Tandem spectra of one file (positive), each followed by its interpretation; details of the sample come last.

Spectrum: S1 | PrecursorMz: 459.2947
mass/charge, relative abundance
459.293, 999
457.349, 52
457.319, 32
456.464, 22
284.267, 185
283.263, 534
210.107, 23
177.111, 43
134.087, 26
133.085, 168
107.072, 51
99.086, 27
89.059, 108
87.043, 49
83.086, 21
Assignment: Best ion formula, uncertain: C24H43O8+. A better scan would help confirm this. Estimated probability 0.80. Eluted at 443 s.

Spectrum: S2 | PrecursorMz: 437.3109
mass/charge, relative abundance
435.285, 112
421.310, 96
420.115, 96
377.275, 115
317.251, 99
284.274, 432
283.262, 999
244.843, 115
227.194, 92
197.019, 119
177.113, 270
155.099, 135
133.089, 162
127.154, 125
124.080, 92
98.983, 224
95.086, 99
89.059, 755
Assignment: Best ion formula, uncertain: C22H45O8+. Eluted at 443 s.

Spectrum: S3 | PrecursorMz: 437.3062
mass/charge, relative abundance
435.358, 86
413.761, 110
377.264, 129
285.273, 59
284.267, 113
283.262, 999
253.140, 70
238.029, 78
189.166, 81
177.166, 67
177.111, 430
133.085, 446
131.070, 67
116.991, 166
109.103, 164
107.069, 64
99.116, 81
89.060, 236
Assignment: Small ions: 99.116 C7H15+, 89.060 C4H9O2+. Commonly read as 89.060 (polyethylene glycol unit), though other structures fit. Eluted at 444 s.

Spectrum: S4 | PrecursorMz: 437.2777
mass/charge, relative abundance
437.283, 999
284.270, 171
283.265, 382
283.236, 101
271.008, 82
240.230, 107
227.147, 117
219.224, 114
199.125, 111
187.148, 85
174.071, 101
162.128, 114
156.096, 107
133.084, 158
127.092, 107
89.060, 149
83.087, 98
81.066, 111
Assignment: Small ions: 162.128 C11H16N+, 89.060 C4H9O2+. Commonly read as 89.060 (polyethylene glycol unit), though other structures fit. Eluted at 445 s.

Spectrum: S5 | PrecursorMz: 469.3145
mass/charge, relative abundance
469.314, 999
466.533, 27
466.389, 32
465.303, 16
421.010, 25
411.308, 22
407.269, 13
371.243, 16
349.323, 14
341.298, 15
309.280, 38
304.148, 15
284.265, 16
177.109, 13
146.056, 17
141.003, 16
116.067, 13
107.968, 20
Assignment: Best ion formula, uncertain: C26H45O7+. A better scan would help confirm this. Eluted at 449 s.

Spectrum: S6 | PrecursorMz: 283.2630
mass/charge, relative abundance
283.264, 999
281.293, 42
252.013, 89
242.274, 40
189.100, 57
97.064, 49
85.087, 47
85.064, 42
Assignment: Best ion formula, uncertain: C18H35O2+. Eluted at 449 s.

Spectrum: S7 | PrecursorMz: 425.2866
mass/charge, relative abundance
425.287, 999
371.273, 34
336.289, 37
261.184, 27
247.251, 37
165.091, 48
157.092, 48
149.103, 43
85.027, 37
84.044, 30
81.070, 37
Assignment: Best ion formula, uncertain: C22H42NaO6+. A better scan would help confirm this. Eluted at 449 s.

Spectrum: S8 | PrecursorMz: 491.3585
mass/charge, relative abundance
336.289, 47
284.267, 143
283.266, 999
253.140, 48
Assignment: The ion is C26H51O8+. A better scan would help confirm this. Eluted at 449 s.

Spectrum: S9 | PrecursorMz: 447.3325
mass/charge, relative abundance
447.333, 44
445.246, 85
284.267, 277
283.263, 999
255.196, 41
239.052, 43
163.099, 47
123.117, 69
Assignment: C24H47O7+; most likely C24H46O7 as [M+H]+. No structure assigned. Estimated probability 0.87. Eluted at 449 s.
Possible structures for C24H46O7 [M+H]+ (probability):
- 2-[2-[2-(2-hexadecanoyloxyethoxy)ethoxy]ethoxy]acetic acid, CCCCCCCCCCCCCCCC(=O)OCCOCCOCCOCC(=O)O (0.46)
- CCCCCCCCCCCCCCCC(=O)OCCOCC(O)C1OCC(O)C1O (0.06)
- none of these (0.48)

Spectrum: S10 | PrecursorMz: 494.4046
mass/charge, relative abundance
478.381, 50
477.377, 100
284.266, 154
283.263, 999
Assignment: The ion is C26H56NO7+. Some main peaks are unassigned, so the spectrum may be mixed. Eluted at 455 s.

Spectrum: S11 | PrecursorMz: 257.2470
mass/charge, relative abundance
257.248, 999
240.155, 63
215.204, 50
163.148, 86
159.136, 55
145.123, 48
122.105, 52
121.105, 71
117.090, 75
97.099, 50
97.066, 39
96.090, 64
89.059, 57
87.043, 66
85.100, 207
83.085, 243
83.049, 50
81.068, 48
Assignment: C16H33O2+; most likely C16H32O2 as [M+H]+. No structure assigned. Eluted at 455 s.

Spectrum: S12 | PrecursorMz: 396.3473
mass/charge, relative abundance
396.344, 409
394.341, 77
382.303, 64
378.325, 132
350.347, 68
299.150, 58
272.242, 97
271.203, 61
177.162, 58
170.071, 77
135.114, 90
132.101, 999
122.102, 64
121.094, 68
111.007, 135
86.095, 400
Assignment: Tentatively the lipid FA 18:1 amide of leucine (C24H45NO3, [M+H]+). A better scan would help confirm this. Estimated probability 0.69. Eluted at 458 s.

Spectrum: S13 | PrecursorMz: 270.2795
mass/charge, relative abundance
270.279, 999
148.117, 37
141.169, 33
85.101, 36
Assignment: Best ion formula, uncertain: C17H36NO+. Eluted at 459 s.

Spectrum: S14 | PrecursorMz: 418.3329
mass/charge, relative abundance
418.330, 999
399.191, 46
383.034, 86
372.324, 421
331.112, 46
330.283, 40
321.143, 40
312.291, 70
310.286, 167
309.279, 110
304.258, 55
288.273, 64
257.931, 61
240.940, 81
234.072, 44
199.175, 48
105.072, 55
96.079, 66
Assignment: Best ion formula, uncertain: C26H44NO3+. Eluted at 463 s.

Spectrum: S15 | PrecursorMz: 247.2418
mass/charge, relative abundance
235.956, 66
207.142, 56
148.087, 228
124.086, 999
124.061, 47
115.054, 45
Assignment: The ion is C18H31+. A better scan would help confirm this. Some main peaks are unassigned, so the spectrum may be mixed. Eluted at 463 s.

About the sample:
Organism or sample type: Homo sapiens
Acquired on: maXis
Study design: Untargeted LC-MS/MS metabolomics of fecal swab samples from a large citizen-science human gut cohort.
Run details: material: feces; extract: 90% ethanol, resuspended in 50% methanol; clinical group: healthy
Data set: AmericanGut3K dataset
Accession: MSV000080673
